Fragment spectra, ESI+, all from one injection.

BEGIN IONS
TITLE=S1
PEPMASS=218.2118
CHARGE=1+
57.0708 3 C4H9+
70.0660 6 C4H8N+
71.0864 3 C5H11+
88.0765 12 C4H10NO+
102.0921 3 C5H12NO+
106.0870 7 C4H12NO2+
174.1861 1 C10H24NO+
200.2017 6 C12H26NO+
201.2053 1
218.2121 100 C12H28NO2+ (precursor)
END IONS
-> [M+H]+ of C12H27NO2; best candidate, uncertain: 2-[2-hydroxyethyl(octyl)amino]ethanol, CCCCCCCCN(CCO)CCO. Likely class: Organonitrogen compounds. (p = 0.60). Elutes at 11.7 min.
Ranked candidates: 2-[2-hydroxyethyl(octyl)amino]ethanol, CCCCCCCCN(CCO)CCO as [M+H]+, p=0.60; Dodecanoic acid, CCCCCCCCCCCC(=O)O as [M+NH4]+, p=0.07; none of these, p=0.33

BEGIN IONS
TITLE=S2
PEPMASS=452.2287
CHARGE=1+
84.0816 100 C5H10N+
85.0849 5
144.1024 13 C7H14NO2+
288.1452 8 C13H22NO6+
452.2290 38 C23H34NO8+ (precursor)
END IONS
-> Ion C23H34NO8+, likely [M+H]+ of C23H33NO8; structure open. (p = 0.85). Elutes at 11.7 min.

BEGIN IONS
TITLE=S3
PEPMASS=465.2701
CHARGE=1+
67.0551 41 C5H7+
81.0706 65 C6H9+
85.0654 16 C5H9O+
87.0448 26 C4H7O2+
93.0706 16 C7H9+
95.0863 57 C7H11+
101.0601 21 C5H9O2+
107.0499 55 C7H7O+
108.0531 16
109.1019 39 C8H13+
115.0398 22 C5H7O3+
121.1017 29 C9H13+
123.1175 26 C9H15+
133.1014 15 C10H13+
203.1805 29 C15H23+
221.1909 17 C15H25O+
239.2011 17 C15H27O2+
249.1133 29 C14H17O4+
267.1964 47 C16H27O3+
285.2069 100 C16H29O4+
286.2100 18
303.2169 30
END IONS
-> Ion C22H41O10+, likely [M+H]+ of C22H40O10; structure open. (p = 0.71). Elutes at 11.7 min.

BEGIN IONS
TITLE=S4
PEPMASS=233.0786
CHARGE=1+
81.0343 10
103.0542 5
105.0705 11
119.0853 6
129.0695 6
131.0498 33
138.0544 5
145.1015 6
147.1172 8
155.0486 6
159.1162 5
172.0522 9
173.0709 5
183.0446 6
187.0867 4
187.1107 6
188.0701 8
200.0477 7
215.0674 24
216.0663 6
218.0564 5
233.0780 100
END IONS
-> Low-mass fragments fit 105.0705 C8H9+, 81.0343 C5H5O+. No confident formula. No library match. Elutes at 11.7 min.

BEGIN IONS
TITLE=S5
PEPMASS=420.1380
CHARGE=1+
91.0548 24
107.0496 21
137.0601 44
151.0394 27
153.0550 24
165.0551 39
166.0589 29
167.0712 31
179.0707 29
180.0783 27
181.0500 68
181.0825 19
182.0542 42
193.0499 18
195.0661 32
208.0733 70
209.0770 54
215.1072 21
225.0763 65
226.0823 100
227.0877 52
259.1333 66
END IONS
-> Low-mass fragments fit 167.0712 C9H11O3+, 153.0550 C8H9O3+, 151.0394 C8H7O3+, 107.0496 C7H7O+, 91.0548 C7H7+. Commonly read as 91.0548 (benzyl or tropylium), though other structures fit. No confident formula. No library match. Elutes at 11.7 min.

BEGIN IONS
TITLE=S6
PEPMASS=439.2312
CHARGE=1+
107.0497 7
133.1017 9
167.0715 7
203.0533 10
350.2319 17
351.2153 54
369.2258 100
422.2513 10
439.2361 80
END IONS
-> Low-mass fragments fit 167.0715 C9H11O3+, 133.1017 C10H13+, 107.0497 C7H7O+. Formula candidates: C21H36NaO8+ 0.25. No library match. Elutes at 11.7 min.

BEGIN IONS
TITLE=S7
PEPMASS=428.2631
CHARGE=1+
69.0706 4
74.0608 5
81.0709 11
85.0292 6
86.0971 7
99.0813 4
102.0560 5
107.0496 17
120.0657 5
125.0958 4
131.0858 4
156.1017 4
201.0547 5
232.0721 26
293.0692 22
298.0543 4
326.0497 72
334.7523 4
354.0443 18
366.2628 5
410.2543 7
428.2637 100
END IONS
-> Low-mass fragments fit 131.0858 C10H11+, 120.0657 C4H10NO3+, 107.0496 C7H7O+, 99.0813 C6H11O+, 86.0971 C5H12N+, 85.0292 C4H5O2+, 74.0608 C3H8NO+, 69.0706 C5H9+. No confident formula. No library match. Elutes at 11.7 min.

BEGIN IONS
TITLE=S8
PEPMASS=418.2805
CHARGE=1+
81.0706 18 C6H9+
90.0557 89 C3H8NO2+
93.0706 17 C7H9+
107.0498 100 C7H7O+
108.0532 44
125.0966 22 C8H13O+
130.0657 24 C9H8N+
167.0707 21 C9H11O3+
181.0501 40 C9H9O4+
188.0712 41 C11H10NO2+
189.0747 33
208.0737 27 C11H12O4+•
225.0762 25 C11H13O5+
226.0842 24 C11H14O5+•
275.2014 26 C18H27O2+
295.1173 32
312.1442 21
364.2494 48 C21H34NO4+
382.2601 33 C21H36NO5+
400.2709 41 C21H38NO6+
401.1604 25
418.2819 20 C21H40NO7+ (precursor)
END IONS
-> Ion formula probably C21H40NO7+. (p = 0.59). Elutes at 11.7 min.

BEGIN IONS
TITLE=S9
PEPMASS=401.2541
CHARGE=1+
67.0551 14 C5H7+
69.0708 39 C5H9+
81.0707 45 C6H9+
85.0292 9 C4H5O2+
91.0549 11 C7H7+
93.0705 27 C7H9+
95.0863 55 C7H11+
105.0706 24 C8H9+
107.0500 14 C7H7O+
107.0862 23 C8H11+
109.1019 46 C8H13+
113.0966 20 C7H13O+
119.0861 36 C9H11+
121.1018 18 C9H13+
123.1174 17 C9H15+
133.1019 13 C10H13+
139.1120 10 C9H15O+
147.1172 31 C11H15+
161.1335 9 C12H17+
203.1802 29 C15H23+
221.1906 100 C15H25O+
222.1939 20
END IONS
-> Ion C21H37O7+, likely [M+H]+ of C21H36O7; structure open. (p = 0.87). Elutes at 11.7 min.

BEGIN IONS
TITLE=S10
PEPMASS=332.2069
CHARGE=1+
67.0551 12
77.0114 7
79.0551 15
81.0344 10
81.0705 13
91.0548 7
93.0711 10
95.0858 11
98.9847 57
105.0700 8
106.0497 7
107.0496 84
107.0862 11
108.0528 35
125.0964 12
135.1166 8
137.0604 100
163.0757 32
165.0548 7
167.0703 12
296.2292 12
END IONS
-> Low-mass fragments fit 125.0964 C8H13O+, 107.0862 C8H11+, 107.0496 C7H7O+, 105.0700 C8H9+, 95.0858 C7H11+, 91.0548 C7H7+, 81.0705 C6H9+, 79.0551 C6H7+. No confident formula. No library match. Elutes at 11.7 min.

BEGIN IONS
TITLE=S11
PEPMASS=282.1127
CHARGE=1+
89.0605 10
103.0549 19 C8H7+
114.9619 13
131.0497 100 C9H7O+
132.0530 11
133.0867 5
282.1127 9 C17H16NO3+ (precursor)
END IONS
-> Ion formula probably C17H16NO3+. (p = 0.53). Elutes at 11.7 min.

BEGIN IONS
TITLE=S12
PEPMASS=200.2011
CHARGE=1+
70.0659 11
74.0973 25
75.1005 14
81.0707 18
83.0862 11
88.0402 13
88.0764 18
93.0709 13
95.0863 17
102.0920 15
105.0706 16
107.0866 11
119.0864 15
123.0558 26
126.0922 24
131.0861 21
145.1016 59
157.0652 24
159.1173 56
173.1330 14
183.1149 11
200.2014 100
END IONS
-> Ion formula probably C12H26NO+. This scan alone may not settle the call. Elutes at 11.7 min.

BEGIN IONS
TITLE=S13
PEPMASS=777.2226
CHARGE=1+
91.0550 5 C7H7+
107.0498 100 C7H7O+
119.0498 6 C8H7O+
137.0600 7 C8H9O2+
213.0916 29 C14H13O2+
247.0592 5 C11H12NaO5+
447.1132 14 C16H24NaO13+
END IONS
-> Ion formula probably C34H42NaO19+. This scan alone may not settle the call. (p = 0.79). Elutes at 11.7 min.

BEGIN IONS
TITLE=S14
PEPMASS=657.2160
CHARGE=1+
137.0603 7 C8H9O2+
181.0507 4 C9H9O4+
205.0478 100 C9H10NaO4+
206.0515 8
219.0637 10 C10H12NaO4+
657.2183 80 C31H38NaO14+ (precursor)
END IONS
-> Ion formula probably C31H38NaO14+. (p = 0.61). Elutes at 11.8 min.

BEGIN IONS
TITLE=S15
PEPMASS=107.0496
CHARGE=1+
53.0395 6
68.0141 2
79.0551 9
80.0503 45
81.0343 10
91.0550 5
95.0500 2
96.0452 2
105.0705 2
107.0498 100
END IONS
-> Composition C7H7O+; not identified further. Possibly formed in the source. Elutes at 11.8 min.

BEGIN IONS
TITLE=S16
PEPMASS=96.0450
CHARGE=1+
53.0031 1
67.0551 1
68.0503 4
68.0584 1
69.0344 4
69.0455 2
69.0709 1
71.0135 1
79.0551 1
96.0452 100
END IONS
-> Mass differences fit HCN to 69.0344, CO to 68.0503. No confident formula. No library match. Elutes at 11.8 min.

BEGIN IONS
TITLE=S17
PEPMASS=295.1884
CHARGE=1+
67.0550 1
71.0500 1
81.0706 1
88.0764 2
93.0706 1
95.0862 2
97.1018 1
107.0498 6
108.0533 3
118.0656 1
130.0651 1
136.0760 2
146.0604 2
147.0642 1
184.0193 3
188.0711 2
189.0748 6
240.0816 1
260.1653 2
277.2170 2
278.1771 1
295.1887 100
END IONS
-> Low-mass fragments fit 118.0656 C8H8N+, 97.1018 C7H13+, 95.0862 C7H11+, 93.0706 C7H9+, 88.0764 C4H10NO+, 81.0706 C6H9+, 71.0500 C4H7O+, 67.0550 C5H7+. No confident formula. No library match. Elutes at 11.8 min.

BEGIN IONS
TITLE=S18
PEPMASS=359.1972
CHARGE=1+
67.0550 5 C5H7+
74.0608 4 C3H8NO+
91.0547 5 C7H7+
93.0705 6 C7H9+
107.0498 9 C7H7O+
119.0860 4 C9H11+
121.0654 59 C8H9O+
122.0686 6
127.0395 9 C6H7O3+
137.0597 14 C8H9O2+
145.0291 49 C9H5O2+
177.0552 100 C10H9O3+
178.0591 20
187.0613 5
256.2276 9
314.1029 5
314.1396 87 C18H20NO4+
315.1431 34
END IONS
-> Ion C20H27N2O4+, likely [M+NH4]+ of C20H23NO4; structure open. (p = 0.85). Elutes at 11.8 min.

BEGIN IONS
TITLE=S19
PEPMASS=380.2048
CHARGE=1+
60.0454 12 C2H6NO+
79.0550 8 C6H7+
85.0291 17 C4H5O2+
93.0709 10 C7H9+
105.0191 11 C3H5O4+
106.0504 18 C3H8NO3+
107.0502 12 C7H7O+
135.0447 14 C8H7O2+
137.0602 100 C8H9O2+
151.0762 8 C9H11O2+
173.0822 10 C8H13O4+
175.0759 75 C11H11O2+
189.0919 19 C12H13O2+
201.0918 9 C13H13O2+
213.0929 10
227.1066 15
239.1082 11 C16H15O2+
257.1172 21
349.1457 13
363.1245 13
363.1613 6
380.2072 59 C18H31NNaO6+ (precursor)
END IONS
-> Ion C18H31NNaO6+, likely [M+Na]+ of C18H31NO6; structure open. This ion alone may not settle the call. (p = 0.77). Elutes at 11.8 min.

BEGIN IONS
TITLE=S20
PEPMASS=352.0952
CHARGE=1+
67.0552 2 C5H7+
81.0342 2 C5H5O+
93.0703 2 C7H9+
95.0862 3 C7H11+
99.0445 2 C5H7O2+
107.0499 23 C7H7O+
109.0295 2 C6H5O2+
127.0395 3 C6H7O3+
137.0598 4 C8H9O2+
146.0602 3 C9H8NO+
167.0711 4 C9H11O3+
188.0718 7 C11H10NO2+
189.0558 2 C11H9O3+
191.0710 10 C11H11O3+
289.0856 2
293.1292 3
294.1153 3
306.0879 2
320.1005 3
321.1113 2
334.1697 2
352.0948 100 C18H19KNO4+ (precursor)
END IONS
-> Ion formula probably C18H19KNO4+. This ion alone may not settle the call. (p = 0.70). Elutes at 11.8 min.

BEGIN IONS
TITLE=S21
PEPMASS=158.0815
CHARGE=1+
67.0549 17 C5H7+
70.0659 27 C4H8N+
72.0452 39 C3H6NO+
84.0815 31 C5H10N+
86.0972 24 C5H12N+
89.0393 21
91.0552 30
95.0499 28 C6H7O+
98.0609 36 C5H8NO+
100.0765 15 C5H10NO+
105.0705 20
112.0764 61 C6H10NO+
114.0557 16 C5H8NO2+
116.0712 24 C5H10NO2+
117.0339 23
117.0706 86
129.0704 17
130.0655 24
131.0862 100
140.0707 28 C7H10NO2+
144.0936 28
158.0818 100 C7H12NO3+ (precursor)
END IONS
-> Ion C7H12NO3+, likely [M+H]+ of C7H11NO3; structure open. (p = 0.74). Elutes at 11.8 min.

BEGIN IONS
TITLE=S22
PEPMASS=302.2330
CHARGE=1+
67.0551 37 C5H7+
79.0550 25 C6H7+
81.0706 55 C6H9+
93.0704 30 C7H9+
95.0863 66 C7H11+
101.0602 22 C5H9O2+
107.0497 23 C7H7O+
107.0860 23 C8H11+
109.1023 38 C8H13+
119.0859 28 C9H11+
133.1014 24 C10H13+
165.0702 48
183.0807 52
193.0654 31
203.1437 24 C14H19O+
211.0760 100
221.1546 33 C14H21O2+
239.0712 67
239.1647 59 C14H23O3+
257.1756 62 C14H25O4+
267.1965 26 C16H27O3+
271.0979 53
END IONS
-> Ion formula probably C16H32NO4+. (p = 0.59). Elutes at 11.8 min.

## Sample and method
Organism or sample type: Cyrtopodium glutiniferum
Instrument: Q Exactive Plus
Study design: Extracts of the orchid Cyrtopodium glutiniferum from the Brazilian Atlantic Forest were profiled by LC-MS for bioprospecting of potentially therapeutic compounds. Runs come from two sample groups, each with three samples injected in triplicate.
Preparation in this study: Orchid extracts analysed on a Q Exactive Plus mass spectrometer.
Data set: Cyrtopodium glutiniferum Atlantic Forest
